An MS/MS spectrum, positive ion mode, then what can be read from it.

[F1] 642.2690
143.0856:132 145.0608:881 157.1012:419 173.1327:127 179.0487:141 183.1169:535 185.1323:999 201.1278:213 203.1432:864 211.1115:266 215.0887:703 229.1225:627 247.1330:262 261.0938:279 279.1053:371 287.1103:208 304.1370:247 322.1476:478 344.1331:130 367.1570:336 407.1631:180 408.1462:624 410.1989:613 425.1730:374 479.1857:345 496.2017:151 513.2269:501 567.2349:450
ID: Neutral losses: C5H7NO3 to 513.2269. Fragments with one fitting formula: 173.1327 C13H17+, 157.1012 C12H13+, 145.0608 C5H9N2O3+, 143.0856 C11H11+. Eluted at 5.2 min.

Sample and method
Organism or sample type: Tanacetum parthenium
Mass spectrometer: Orbitrap Fusion
Run details: material: leaf; setting: botanical garden, adult live plants
Title: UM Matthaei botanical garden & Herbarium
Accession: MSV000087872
